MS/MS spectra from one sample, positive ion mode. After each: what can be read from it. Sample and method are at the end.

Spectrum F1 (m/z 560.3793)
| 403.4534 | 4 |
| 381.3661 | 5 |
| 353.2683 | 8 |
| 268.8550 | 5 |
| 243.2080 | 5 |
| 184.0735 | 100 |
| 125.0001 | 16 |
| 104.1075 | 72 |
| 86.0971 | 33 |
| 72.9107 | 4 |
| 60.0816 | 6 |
Fragments with one fitting formula: 104.1075 C5H14NO+, 86.0971 C5H12N+. Often a marker: 104.1075 (choline); isomers are possible. CE 27.5.

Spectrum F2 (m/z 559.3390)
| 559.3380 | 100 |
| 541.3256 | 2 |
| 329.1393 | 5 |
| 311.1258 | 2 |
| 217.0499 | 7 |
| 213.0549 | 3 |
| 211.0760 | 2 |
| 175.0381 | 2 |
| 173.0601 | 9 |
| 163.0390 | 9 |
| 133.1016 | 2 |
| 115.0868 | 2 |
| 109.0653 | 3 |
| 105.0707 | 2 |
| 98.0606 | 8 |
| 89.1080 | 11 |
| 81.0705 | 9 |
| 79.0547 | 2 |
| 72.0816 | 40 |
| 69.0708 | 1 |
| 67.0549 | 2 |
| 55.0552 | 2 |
Fragments with one fitting formula: 109.0653 C7H9O+, 98.0606 C5H8NO+, 89.1080 C4H13N2+, 81.0705 C6H9+, 79.0547 C6H7+. CE 27.5.

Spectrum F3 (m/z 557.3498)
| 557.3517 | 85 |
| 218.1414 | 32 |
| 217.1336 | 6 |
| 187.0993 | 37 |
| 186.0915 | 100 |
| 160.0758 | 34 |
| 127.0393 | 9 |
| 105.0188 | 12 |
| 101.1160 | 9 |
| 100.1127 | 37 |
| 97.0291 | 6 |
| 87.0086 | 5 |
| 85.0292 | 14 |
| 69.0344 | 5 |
Fragments with one fitting formula: 127.0393 C6H7O3+, 105.0188 C3H5O4+, 100.1127 C6H14N+, 97.0291 C5H5O2+. CE 27.5.

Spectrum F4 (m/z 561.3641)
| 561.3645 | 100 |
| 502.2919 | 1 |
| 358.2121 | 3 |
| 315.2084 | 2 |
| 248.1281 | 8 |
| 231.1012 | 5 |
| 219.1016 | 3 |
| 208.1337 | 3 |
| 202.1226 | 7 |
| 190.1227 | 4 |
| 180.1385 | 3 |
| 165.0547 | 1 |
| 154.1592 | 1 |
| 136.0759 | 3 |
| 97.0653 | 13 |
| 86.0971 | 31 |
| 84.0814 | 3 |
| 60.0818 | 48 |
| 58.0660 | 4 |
Fragments with one fitting formula: 136.0759 C8H10NO+, 97.0653 C6H9O+, 86.0971 C5H12N+, 84.0814 C5H10N+. Often a marker: 86.0971 (leucine or isoleucine immonium); isomers are possible. CE 27.5.

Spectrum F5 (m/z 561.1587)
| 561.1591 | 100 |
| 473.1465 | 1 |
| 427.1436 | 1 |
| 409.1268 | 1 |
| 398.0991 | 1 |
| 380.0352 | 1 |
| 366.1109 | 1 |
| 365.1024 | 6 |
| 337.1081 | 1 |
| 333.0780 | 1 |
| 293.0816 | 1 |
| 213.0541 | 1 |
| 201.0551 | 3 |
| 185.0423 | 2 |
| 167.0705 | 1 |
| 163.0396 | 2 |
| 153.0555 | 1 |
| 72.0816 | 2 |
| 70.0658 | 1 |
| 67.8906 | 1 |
Fragments with one fitting formula: 153.0555 C8H9O3+, 70.0658 C4H8N+. CE 27.5.

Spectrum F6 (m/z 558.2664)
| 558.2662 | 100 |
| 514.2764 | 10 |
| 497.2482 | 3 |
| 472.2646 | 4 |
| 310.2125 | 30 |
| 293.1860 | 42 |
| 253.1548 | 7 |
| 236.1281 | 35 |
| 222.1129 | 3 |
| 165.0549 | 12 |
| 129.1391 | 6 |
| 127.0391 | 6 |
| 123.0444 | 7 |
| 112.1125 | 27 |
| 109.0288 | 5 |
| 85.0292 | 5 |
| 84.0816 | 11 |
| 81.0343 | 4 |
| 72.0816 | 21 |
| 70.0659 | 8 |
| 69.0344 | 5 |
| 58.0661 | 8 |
Losses from the precursor: CO2 to 514.2764. Fragments with one fitting formula: 129.1391 C7H17N2+, 127.0391 C6H7O3+, 123.0444 C7H7O2+, 112.1125 C7H14N+, 109.0288 C6H5O2+. CE 27.5.

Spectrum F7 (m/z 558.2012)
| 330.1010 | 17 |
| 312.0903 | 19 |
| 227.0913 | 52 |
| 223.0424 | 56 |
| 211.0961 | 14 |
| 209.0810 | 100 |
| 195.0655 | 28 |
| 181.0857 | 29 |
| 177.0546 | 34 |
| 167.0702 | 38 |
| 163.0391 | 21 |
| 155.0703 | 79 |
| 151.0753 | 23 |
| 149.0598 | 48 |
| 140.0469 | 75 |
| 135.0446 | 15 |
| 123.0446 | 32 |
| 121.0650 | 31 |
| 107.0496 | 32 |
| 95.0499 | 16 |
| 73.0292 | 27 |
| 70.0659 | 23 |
Formula candidates: C25H36NO11S+ (score 0.16, explains 88%). Fragments with one fitting formula: 155.0703 C8H11O3+, 123.0446 C7H7O2+, 121.0650 C8H9O+, 107.0496 C7H7O+. CE 27.5.

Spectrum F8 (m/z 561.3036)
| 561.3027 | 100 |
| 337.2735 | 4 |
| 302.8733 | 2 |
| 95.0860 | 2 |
Ion formula probably C29H46NaO9+. CE 27.5.
Peak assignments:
  561.3027 precursor
  337.2735 C21H37O3+
  95.0860 C7H11+

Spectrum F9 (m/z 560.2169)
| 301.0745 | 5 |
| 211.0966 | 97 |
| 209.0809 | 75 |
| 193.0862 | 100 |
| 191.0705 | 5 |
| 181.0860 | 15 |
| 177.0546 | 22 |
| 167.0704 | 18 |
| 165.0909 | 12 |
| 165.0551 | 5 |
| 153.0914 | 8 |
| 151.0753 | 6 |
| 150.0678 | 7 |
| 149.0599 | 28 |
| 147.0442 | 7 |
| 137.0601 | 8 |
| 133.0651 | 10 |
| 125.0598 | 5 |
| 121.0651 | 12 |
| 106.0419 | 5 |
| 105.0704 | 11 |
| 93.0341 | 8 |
Formula candidates: C25H38NO11S+ (score 0.12, explains 100%). Fragments with one fitting formula: 153.0914 C9H13O2+, 137.0601 C8H9O2+, 125.0598 C7H9O2+, 121.0651 C8H9O+, 105.0704 C8H9+, 93.0341 C6H5O+. CE 27.5.

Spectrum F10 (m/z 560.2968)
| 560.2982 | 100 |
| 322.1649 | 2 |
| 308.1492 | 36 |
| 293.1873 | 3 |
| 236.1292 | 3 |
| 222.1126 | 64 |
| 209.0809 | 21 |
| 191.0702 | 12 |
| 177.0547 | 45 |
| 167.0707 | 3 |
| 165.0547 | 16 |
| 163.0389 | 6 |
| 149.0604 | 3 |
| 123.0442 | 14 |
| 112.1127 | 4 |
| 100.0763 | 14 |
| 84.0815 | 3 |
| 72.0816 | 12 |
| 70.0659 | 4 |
Ion formula probably C29H42N3O8+. CE 27.5.
Peak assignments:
  560.2982 precursor
  308.1492 C16H22NO5+
  293.1873 C16H25N2O3+
  236.1292 C13H18NO3+
  222.1126 C12H16NO3+
  209.0809 C11H13O4+
  191.0702 C11H11O3+
  177.0547 C10H9O3+
  167.0707 C9H11O3+
  165.0547 C9H9O3+
  163.0389 C9H7O3+
  149.0604 C9H9O2+
  123.0442 C7H7O2+
  112.1127 C7H14N+
  100.0763 C5H10NO+
  84.0815 C5H10N+
  72.0816 C4H10N+
  70.0659 C4H8N+

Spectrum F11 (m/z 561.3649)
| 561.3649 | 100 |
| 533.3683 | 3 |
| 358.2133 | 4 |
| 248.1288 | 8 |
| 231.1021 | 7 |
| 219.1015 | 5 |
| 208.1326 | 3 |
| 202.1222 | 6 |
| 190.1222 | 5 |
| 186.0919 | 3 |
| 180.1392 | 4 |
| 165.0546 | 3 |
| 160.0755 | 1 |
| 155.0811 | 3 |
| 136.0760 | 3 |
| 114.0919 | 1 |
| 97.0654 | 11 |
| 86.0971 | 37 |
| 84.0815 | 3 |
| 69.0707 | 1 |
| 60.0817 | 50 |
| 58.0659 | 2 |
Fragments with one fitting formula: 136.0760 C8H10NO+, 97.0654 C6H9O+, 86.0971 C5H12N+, 84.0815 C5H10N+. Often a marker: 86.0971 (leucine or isoleucine immonium); isomers are possible. CE 27.5.

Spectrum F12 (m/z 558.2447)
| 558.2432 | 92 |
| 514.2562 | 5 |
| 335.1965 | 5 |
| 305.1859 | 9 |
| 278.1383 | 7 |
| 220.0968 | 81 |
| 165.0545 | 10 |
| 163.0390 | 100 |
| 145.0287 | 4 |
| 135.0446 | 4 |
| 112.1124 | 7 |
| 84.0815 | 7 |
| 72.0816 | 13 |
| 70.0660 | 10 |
Formula candidates: C28H36N3O9+ (score 0.19, explains 86%). Fragments with one fitting formula: 112.1124 C7H14N+, 84.0815 C5H10N+. CE 27.5.

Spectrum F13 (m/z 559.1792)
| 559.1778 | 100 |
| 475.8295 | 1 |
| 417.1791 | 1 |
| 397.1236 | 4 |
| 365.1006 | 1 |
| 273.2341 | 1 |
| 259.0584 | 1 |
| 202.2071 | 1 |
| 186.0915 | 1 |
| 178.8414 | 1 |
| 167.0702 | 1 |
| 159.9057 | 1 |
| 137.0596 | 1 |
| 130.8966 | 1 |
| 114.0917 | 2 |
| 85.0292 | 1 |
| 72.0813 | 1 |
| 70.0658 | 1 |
Fragments with one fitting formula: 114.0917 C6H12NO+, 72.0813 C4H10N+, 70.0658 C4H8N+. Often a marker: 70.0658 (proline immonium); isomers are possible. CE 27.5.

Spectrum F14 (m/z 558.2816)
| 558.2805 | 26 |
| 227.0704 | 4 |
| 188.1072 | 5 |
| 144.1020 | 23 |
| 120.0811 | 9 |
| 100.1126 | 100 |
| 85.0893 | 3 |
Formula candidates: C29H40N3O8+ (score 0.31, explains 87%). Fragments with one fitting formula: 144.1020 C7H14NO2+, 120.0811 C8H10N+, 100.1126 C6H14N+. CE 27.5.

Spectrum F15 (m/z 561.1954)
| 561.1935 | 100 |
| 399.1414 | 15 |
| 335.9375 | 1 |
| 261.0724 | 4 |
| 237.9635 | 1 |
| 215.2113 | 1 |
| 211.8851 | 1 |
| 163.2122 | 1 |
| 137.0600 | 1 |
Ion formula probably C26H34NaO12+. CE 27.5.
Peak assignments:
  561.1935 precursor
  399.1414 C20H24NaO7+
Possible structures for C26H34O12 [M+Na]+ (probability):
  0.14 Diosbulbinoside F, COC(=O)C1CC(O)CC2C1=C(OC1OC(CO)C(O)C(O)C1O)CC1C(=O)OC(c3ccoc3)CC12C
  0.86 not listed

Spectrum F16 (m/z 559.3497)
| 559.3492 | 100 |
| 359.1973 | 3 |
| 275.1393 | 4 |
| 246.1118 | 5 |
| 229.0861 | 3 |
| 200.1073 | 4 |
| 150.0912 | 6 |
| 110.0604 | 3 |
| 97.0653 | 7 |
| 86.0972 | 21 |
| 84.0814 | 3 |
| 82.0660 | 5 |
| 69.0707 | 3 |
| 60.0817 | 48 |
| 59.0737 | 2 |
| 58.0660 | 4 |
Fragments with one fitting formula: 150.0912 C9H12NO+, 110.0604 C6H8NO+, 97.0653 C6H9O+, 86.0972 C5H12N+, 84.0814 C5H10N+. Often a marker: 86.0972 (leucine or isoleucine immonium); isomers are possible. CE 27.5.

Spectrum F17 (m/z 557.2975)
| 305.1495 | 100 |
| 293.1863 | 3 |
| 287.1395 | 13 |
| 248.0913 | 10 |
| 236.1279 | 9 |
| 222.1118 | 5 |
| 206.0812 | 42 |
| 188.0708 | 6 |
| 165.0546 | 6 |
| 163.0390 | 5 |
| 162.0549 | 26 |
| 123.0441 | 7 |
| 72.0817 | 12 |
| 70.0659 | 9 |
Formula candidates: C29H41N4O7+ (score 0.10, explains 87%). Fragments with one fitting formula: 123.0441 C7H7O2+. CE 27.5.

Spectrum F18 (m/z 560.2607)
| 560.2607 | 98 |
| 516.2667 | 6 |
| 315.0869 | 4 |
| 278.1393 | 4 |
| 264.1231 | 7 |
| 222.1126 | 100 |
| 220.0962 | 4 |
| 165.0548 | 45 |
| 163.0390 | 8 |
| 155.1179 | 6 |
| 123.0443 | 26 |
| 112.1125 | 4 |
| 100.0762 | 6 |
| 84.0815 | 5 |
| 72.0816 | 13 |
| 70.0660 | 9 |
Formula candidates: C28H38N3O9+ (score 0.21, explains 77%). Fragments with one fitting formula: 155.1179 C8H15N2O+, 123.0443 C7H7O2+, 100.0762 C5H10NO+. CE 27.5.

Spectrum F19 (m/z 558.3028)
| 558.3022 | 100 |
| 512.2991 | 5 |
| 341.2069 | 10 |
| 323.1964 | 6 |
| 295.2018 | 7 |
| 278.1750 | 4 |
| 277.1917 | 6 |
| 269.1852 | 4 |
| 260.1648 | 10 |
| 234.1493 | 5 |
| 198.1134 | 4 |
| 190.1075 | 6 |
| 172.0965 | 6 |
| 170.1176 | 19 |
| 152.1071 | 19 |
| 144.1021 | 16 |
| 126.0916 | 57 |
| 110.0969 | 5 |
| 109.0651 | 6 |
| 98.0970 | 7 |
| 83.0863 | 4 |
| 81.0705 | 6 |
Ion formula probably C26H44N3O10+. CE 27.5.
Peak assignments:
  558.3022 precursor
  512.2991 C25H42N3O8+ (loss of CH2O2)
  341.2069 C17H29N2O5+
  323.1964 C17H27N2O4+
  295.2018 C16H27N2O3+
  278.1750 C16H24NO3+
  277.1917 C16H25N2O2+
  260.1648 C16H22NO2+
  234.1493 C14H20NO2+
  198.1134 C10H16NO3+
  190.1075 C8H16NO4+
  172.0965 C8H14NO3+
  170.1176 C9H16NO2+
  152.1071 C9H14NO+
  144.1021 C7H14NO2+
  126.0916 C7H12NO+
  110.0969 C7H12N+
  109.0651 C7H9O+
  98.0970 C6H12N+
  83.0863 C6H11+
  81.0705 C6H9+
Possible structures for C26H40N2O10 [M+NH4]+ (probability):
  0.20 CC(=O)OC(C(=O)NC1CCCCC1)C(OC(C)=O)C(OC(C)=O)C(OC(C)=O)C(=O)NC1CCCCC1
  0.80 not listed

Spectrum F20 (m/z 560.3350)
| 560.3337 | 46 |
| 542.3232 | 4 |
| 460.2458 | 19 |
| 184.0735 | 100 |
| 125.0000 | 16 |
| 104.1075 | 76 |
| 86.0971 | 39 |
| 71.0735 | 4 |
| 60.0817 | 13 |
Ion C28H51NO8P+, likely [M+H]+ of C28H50NO8P; structure open. Likely class: Glycerophospholipids. CE 27.5.
Peak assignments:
  560.3337 precursor
  460.2458 C22H39NO7P+
  184.0735 C5H15NO4P+
  125.0000 C2H6O4P+
  104.1075 C5H14NO+
  86.0971 C5H12N+
  60.0817 C3H10N+

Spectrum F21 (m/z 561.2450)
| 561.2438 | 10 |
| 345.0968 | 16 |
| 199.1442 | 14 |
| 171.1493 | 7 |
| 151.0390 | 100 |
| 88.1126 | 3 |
Formula candidates: C28H37N2O10+ (score 0.85, explains 90%). If right, neutral C28H36N2O10, [M+H]+. Assuming C28H37N2O10+: fragments: 345.0968 C18H17O7+, 199.1442 C10H19N2O2+, 171.1493 C9H19N2O+, 151.0390 C8H7O3+. CE 27.5.

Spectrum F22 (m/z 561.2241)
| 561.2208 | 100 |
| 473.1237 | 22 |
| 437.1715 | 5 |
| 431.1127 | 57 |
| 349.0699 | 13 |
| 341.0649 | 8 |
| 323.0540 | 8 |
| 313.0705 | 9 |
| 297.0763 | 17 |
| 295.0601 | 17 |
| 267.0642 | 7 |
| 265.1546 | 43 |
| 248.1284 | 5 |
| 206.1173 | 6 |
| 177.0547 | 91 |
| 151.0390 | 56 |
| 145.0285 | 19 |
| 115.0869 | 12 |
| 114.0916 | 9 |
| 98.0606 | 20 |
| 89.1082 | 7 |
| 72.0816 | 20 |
Fragments with one fitting formula: 115.0869 C5H11N2O+, 114.0916 C6H12NO+, 98.0606 C5H8NO+. CE 27.5.

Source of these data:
Study organism: Selaginella moellendorffii
MS platform: Q Exactive
Title: Reference metabolome of Selaginella moellendorffii, several tissues, redundant spectra removed
